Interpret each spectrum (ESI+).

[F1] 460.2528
up to 10%	145.0491 [C6H9O4+]
10 to 30%	189.0751 [C8H13O5+], 159.0646 [C7H11O4+], 102.0910 [C5H12NO+], 84.0805 [C5H10N+], 81.0696 [C6H9+]
30 to 70%	460.2525 [C22H38NO9+ precursor], 246.1328 [C11H20NO5+], 123.1164 [C9H15+]
over 70%	216.1223 [C10H18NO4+]
Ion formula probably C22H38NO9+. Estimated probability 0.87. Retention time: 3.0 min.

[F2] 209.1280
up to 10%	145.1008, 135.0802 [C9H11O+ (C2H6N2O lost)], 121.0281 [C7H5O2+ (C4H12N2 lost)], 107.0852 [C8H11+ (C3H6N2O2 lost)]
10 to 30%	149.1069 [C9H13N2+ (C2H4O2 lost)], 149.0955 [C10H13O+ (CH4N2O lost)], 131.0852 [C10H11+ (CH6N2O2 lost)]
over 70%	209.1289 [C11H17N2O2+ precursor], 191.1186, 163.1226 [C10H15N2+ (CH2O2 lost)]
Composition C11H17N2O2+; not identified further. Estimated probability 0.99. Retention time: 3.1 min.

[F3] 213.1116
10 to 30%	195.1012 [C11H15O3+ (H2O lost)], 121.1009
30 to 70%	177.0905 [C11H13O2+ (2 H2O lost)], 135.0801 [C9H11O+ (C2H6O3 lost)], 113.0594 [C6H9O2+ (C5H8O2 lost)], 107.0853 [C8H11+ (C3H6O4 lost)], 93.0697 [C7H9+ (C4H8O4 lost)], 57.0700 [C4H9+ (C7H8O4 lost)]
over 70%	172.0963, 149.0957 [C10H13O+ (CH2O2 + H2O lost)]
Composition C11H17O4+; not identified further. Estimated probability 1.00. Retention time: 3.1 min.

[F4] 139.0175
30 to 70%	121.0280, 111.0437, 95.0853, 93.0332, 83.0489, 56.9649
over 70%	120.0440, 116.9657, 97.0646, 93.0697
Not annotated. Retention time: 3.2 min.

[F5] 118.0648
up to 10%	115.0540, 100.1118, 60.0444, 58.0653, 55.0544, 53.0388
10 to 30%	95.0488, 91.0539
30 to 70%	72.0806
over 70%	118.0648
Ion formula probably C8H8N+. Retention time: 3.2 min.

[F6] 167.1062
10 to 30%	102.9699, 81.0696 [C6H9+ (C4H6O2 lost)]
30 to 70%	167.1061 [C10H15O2+ precursor], 149.0956 [C10H13O+ (H2O lost)], 125.0593 [C7H9O2+ (C3H6 lost)], 93.0696 [C7H9+ (C3H6O2 lost)], 79.0540 [C6H7+ (C4H8O2 lost)]
over 70%	121.1008, 107.0852 [C8H11+ (C2H4O2 lost)], 84.9594
Likely formula C10H14O2 ([M+H]+, ion C10H15O2+). Estimated probability 0.75. Retention time: 3.3 min.
Ranked candidates for C10H14O2 [M+H]+: Perillic acid, C=C(C)C1CC=C(C(=O)O)CC1: 0.20; myrtenic acid, CC1(C)C2CC=C(C(=O)O)C1C2: 0.06; other: 0.74

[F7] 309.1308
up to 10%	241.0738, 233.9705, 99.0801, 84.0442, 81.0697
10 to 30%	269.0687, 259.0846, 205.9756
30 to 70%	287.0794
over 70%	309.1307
Ion formula probably C14H22NaO6+. This scan alone may not settle the call. Retention time: 3.4 min.

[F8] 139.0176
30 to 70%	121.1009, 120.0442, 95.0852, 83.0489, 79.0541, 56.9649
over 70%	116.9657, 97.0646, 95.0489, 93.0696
No annotation. Retention time: 3.4 min.

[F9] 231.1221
up to 10%	123.1164 [C9H15+ (C2H4O5 lost)], 93.0696 [C7H9+ (C4H10O5 lost)]
10 to 30%	215.1268, 197.1167, 169.1218 [C10H17O2+ (CH2O3 lost)], 133.1008 [C10H13+ (CH6O5 lost)]
30 to 70%	179.1061, 109.1009 [C8H13+ (C3H6O5 lost)], 107.0852 [C8H11+ (C3H8O5 lost)]
over 70%	151.1113 [C10H15O+ (CH4O4 lost)]
Likely formula C11H18O5 ([M+H]+, ion C11H19O5+). Estimated probability 0.72. Retention time: 3.4 min.

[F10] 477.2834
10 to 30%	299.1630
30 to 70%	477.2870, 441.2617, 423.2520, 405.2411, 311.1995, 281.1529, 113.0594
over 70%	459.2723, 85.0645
Precursor loses H2O to 459.2723, 2 H2O to 441.2617, 3 H2O to 423.2520. By mass alone: 113.0594 C6H9O2+, 85.0645 C5H9O+. Retention time: 3.4 min.

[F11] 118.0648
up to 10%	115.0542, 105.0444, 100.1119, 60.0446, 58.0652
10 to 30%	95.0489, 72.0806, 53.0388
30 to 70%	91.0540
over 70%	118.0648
Ion formula probably C8H8N+. Retention time: 3.4 min.

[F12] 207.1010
10 to 30%	189.0911 [C12H13O2+ (H2O lost)], 143.9964, 107.0852 [C8H11+ (C4H4O3 lost)], 55.0544 [C4H7+ (C8H8O3 lost)]
30 to 70%	207.1002 [C12H15O3+ precursor], 161.0956 [C11H13O+ (CH2O2 lost)], 143.1062, 97.1009, 84.9595
over 70%	125.0958 [C8H13O+ (C4H2O2 lost)]
Ion formula probably C12H15O3+. This scan alone may not settle the call. Estimated probability 0.90. Retention time: 3.5 min.

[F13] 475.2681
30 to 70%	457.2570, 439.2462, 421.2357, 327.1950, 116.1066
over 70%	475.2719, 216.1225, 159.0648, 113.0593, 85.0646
Precursor loses H2O to 457.2570, 2 H2O to 439.2462, 3 H2O to 421.2357. By mass alone: 159.0648 C7H11O4+, 116.1066 C6H14NO+, 113.0593 C6H9O2+, 85.0646 C5H9O+. Retention time: 3.6 min.

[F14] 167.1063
10 to 30%	102.9700, 81.0697 [C6H9+ (C4H6O2 lost)]
30 to 70%	149.0957 [C10H13O+ (H2O lost)], 125.0594 [C7H9O2+ (C3H6 lost)], 107.0852 [C8H11+ (C2H4O2 lost)], 93.0696 [C7H9+ (C3H6O2 lost)], 79.0540 [C6H7+ (C4H8O2 lost)]
over 70%	167.1061 [C10H15O2+ precursor], 121.1008, 84.9595
Likely formula C10H14O2 ([M+H]+, ion C10H15O2+). Estimated probability 0.76. Retention time: 3.6 min.
Ranked candidates for C10H14O2 [M+H]+: Perillic acid, C=C(C)C1CC=C(C(=O)O)CC1: 0.20; myrtenic acid, CC1(C)C2CC=C(C(=O)O)C1C2: 0.06; other: 0.74

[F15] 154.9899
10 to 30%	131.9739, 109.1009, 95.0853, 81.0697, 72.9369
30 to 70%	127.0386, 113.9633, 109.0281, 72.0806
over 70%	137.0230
Probably not a sample metabolite as such: iron adduct ion, FeC4H7N2O+. This scan alone may not settle the call. Estimated probability 0.91. Retention time: 3.6 min.

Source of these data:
Organism or sample type: Alternaria
MS platform: Q Exactive
Sample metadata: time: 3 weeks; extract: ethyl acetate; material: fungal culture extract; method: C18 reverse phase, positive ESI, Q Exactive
Title: Chemical and Genetic Fungal Diversity
Keywords: LCMS, ALTERNARIA
Accession: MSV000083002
